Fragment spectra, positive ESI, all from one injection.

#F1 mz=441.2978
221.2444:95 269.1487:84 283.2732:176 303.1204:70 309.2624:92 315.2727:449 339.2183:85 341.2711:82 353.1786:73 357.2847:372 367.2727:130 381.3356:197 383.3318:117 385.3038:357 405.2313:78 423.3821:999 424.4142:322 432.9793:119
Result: Tentative composition C26H42NaO4+. This ion alone may not settle the call. Elutes at 2394 s.

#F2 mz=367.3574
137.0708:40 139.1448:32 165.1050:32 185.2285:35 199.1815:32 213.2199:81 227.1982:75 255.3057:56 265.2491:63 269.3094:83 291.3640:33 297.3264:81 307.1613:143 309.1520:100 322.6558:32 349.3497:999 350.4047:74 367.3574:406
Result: Tentative composition C24H47O2+. Elutes at 2383 s.

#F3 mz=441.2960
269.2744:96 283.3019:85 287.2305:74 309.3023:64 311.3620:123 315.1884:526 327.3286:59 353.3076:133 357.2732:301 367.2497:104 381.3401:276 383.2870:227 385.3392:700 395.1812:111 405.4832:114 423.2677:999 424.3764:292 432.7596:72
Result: Tentative composition C26H42NaO4+. This scan alone may not settle the call. Elutes at 2298 s.

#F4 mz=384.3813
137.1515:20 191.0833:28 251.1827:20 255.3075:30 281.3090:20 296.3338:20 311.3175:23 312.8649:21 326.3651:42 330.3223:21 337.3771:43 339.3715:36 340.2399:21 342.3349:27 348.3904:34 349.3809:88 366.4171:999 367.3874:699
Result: Tentative composition C24H50NO2+. This scan alone may not settle the call. Much of the strong signal is not assigned to this ion. Elutes at 2369 s.

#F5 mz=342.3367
95.0854:181[C7H11+] 97.1007:220[C7H13+] 106.8816:162 135.1177:148 163.1083:131 170.1112:145 222.1898:131 256.2639:243[C16H34NO+] 280.2201:162 282.3150:500[C19H40N+] 296.3303:999[C20H42N+] 298.3094:266[C19H40NO+] 300.3248:433[C19H42NO+] 311.2933:345[C20H39O2+] 312.3267:414[C20H42NO+] 324.3591:417 325.9867:500 326.9826:227
Result: Likely formula C21H43NO2 ([M+H]+, ion C21H44NO2+). Estimated probability 0.89. Elutes at 2392 s.
Ranked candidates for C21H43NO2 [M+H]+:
  0.14 CCCCCCCCCCCCCCCNC(CC(C)C)C(=O)O
  0.09 CCCCCCCCCCCCCCCNC(C(=O)O)C(C)CC
  0.77 other

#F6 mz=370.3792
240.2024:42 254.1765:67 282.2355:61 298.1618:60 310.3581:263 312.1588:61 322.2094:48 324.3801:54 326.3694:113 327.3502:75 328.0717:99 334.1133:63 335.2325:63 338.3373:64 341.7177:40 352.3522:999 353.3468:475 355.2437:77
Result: Tentative composition C22H48N3O+. This scan alone may not settle the call. Much of the strong signal is not assigned to this ion. Elutes at 2321 s.

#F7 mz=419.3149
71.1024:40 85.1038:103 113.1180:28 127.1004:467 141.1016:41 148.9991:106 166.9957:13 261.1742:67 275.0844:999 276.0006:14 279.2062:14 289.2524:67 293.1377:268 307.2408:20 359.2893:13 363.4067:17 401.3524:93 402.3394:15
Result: Tentative composition C26H43O4+. This scan alone may not settle the call. Much of the strong signal is not assigned to this ion. Elutes at 2354 s.

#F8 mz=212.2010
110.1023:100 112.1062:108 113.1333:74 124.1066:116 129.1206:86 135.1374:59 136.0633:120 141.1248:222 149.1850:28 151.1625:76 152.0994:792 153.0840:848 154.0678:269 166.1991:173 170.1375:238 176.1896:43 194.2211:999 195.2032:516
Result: Tentative composition C13H26NO+. This scan alone may not settle the call. Much of the strong signal is not assigned to this ion. Elutes at 2402 s.

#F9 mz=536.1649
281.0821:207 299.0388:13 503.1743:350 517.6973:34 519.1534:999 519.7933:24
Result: Reads as siloxane background ion. This scan alone may not settle the call. Estimated probability 0.93. Elutes at 2322 s.

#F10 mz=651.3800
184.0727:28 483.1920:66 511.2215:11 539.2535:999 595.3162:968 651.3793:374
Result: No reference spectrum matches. Candidate ion formulas, none certain: C39H56O6P+ (score 0.27, explains 100%). Losses from the precursor: C4H8 to 595.3162. Elutes at 2348 s.

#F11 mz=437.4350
95.0854:441[C7H11+] 97.1010:700[C7H13+] 98.9838:97 109.1009:999[C8H13+] 111.1166:715[C8H15+] 123.1165:705[C9H15+] 125.1321:300[C9H17+] 127.1114:155[C8H15O+] 137.1320:480[C10H17+] 139.1477:81[C10H19+] 149.1319:159[C11H17+] 151.1476:602[C11H19+] 165.1632:182[C12H21+] 177.1632:70[C13H21+] 179.1787:97[C13H23+] 191.1787:175[C14H23+] 193.1942:109[C14H25+] 233.2255:69[C17H29+]
Result: Likely formula C29H56O2 ([M+H]+, ion C29H57O2+). Estimated probability 0.86. Elutes at 2331 s.

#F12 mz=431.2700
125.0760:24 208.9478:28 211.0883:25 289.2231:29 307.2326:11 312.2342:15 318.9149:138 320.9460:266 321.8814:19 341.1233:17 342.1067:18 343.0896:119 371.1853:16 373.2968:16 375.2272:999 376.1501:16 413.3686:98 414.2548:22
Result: Tentative composition C28H35N2O2+. This scan alone may not settle the call. Much of the strong signal is not assigned to this ion. Elutes at 2419 s.

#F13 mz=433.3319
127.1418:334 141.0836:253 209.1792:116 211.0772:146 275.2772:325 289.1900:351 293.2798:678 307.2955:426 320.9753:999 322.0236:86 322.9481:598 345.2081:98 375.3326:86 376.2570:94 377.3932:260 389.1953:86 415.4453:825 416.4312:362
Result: Tentative composition C27H45O4+. Much of the strong signal is not assigned to this ion. Elutes at 2417 s.

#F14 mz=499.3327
164.9203:19 181.0826:10 275.0816:16 331.1450:190[C19H24O3P+] 387.2072:899[C23H32O3P+] 443.2697:999[C27H40O3P+] 457.1743:11 499.3282:36[C31H48O3P+ precursor]
Result: Tentative composition C31H48O3P+. Class: Benzene and substituted derivatives. Estimated probability 0.59. Elutes at 2409 s.

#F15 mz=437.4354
95.0854:421[C7H11+] 97.1010:699[C7H13+] 98.9840:93 109.1009:999[C8H13+] 111.1165:808[C8H15+] 123.1165:739[C9H15+] 125.1321:348[C9H17+] 127.1114:150[C8H15O+] 137.1320:469[C10H17+] 139.1477:86[C10H19+] 149.1319:156[C11H17+] 151.1476:672[C11H19+] 165.1632:229[C12H21+] 177.1631:66[C13H21+] 179.1787:119[C13H23+] 191.1788:165[C14H23+] 193.1942:119[C14H25+] 381.2903:124
Result: Likely formula C29H56O2 ([M+H]+, ion C29H57O2+). Estimated probability 0.86. Elutes at 2398 s.

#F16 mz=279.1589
95.0851:19 102.0863:12 109.1013:22 111.0803:10 121.1011:20 137.0963:27 139.1117:14 149.0229:999[C8H5O3+] 165.0695:14 177.1263:18 183.0666:10 201.1255:12 261.1440:13 261.1780:12 261.2175:21 268.0807:10
Result: Tentatively Dibutyl phthalate, CCCCOC(=O)c1ccccc1C(=O)OCCCC or a related isomer (C16H22O4, [M+H]+). Estimated probability 0.51. Elutes at 2310 s.
Ranked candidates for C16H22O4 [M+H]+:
  0.51 Dibutyl phthalate, CCCCOC(=O)c1ccccc1C(=O)OCCCC
  0.07 Diisobutyl phthalate, CC(C)COC(=O)c1ccccc1C(=O)OCC(C)C
  0.05 MEHP, CCCCC(CC)COC(=O)c1ccccc1C(=O)O
  0.37 other

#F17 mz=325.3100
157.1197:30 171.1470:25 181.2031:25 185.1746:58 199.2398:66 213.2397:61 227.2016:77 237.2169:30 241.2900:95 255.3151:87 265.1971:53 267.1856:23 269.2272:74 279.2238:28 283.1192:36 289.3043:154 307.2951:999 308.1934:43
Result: Tentative composition C21H41O2+. Elutes at 2403 s.

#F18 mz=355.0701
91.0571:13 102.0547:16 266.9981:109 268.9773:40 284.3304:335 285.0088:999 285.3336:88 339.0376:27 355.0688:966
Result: Reads as siloxane background ion. Estimated probability 0.95. Elutes at 2381 s.

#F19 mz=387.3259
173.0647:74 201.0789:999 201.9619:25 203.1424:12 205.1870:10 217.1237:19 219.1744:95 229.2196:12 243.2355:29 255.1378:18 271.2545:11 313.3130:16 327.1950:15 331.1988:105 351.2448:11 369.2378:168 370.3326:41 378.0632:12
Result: Tentative composition C24H44NaO2+. This ion alone may not settle the call. Elutes at 2363 s.

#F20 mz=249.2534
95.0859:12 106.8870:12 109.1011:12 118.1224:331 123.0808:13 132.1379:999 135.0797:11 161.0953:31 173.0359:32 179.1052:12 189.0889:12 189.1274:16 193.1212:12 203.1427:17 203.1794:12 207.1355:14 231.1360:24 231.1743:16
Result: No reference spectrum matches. Formula: undetermined. Low-mass fragments fit 132.1379 C7H18NO+, 118.1224 C6H16NO+. Elutes at 2317 s.

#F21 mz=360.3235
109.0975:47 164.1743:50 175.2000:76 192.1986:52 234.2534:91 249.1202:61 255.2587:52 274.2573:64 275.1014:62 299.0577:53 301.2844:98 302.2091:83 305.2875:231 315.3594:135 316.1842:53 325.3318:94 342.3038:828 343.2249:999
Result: Tentative composition C22H43NNaO+. This ion alone may not settle the call. Elutes at 2313 s.

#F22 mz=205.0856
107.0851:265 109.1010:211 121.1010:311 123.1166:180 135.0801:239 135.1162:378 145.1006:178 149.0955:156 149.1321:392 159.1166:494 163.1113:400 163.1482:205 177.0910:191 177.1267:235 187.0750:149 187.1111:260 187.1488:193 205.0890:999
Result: The ion is C12H13O3+. This scan alone may not settle the call. Elutes at 2426 s.

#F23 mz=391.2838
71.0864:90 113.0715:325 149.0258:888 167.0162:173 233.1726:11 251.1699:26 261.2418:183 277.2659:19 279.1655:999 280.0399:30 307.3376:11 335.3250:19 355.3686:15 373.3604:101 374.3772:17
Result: The ion is C24H39O4+. Much of the strong signal is not assigned to this ion. Elutes at 2338 s.

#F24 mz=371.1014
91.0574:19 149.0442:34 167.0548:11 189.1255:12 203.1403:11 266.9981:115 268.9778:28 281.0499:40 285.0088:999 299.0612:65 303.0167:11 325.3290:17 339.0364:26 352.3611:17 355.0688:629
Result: Reads as siloxane background ion. This scan alone may not settle the call. Estimated probability 0.93. Elutes at 2387 s.

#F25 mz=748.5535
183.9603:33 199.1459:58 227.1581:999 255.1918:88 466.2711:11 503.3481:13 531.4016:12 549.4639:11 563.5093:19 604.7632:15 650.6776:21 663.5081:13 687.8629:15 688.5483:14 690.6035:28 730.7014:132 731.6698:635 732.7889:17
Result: Tentative composition C40H79NO9P+. This scan alone may not settle the call. Elutes at 2301 s.

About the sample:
Organism or sample type: Homo sapiens
Acquired on: LTQ Orbitrap Velos
This injection: material: primary lung fibroblasts; method: lipidomics LC-MS/MS, HSST3 column, positive mode; treatment: icMERS-CoV infection; time: 0 h
Study: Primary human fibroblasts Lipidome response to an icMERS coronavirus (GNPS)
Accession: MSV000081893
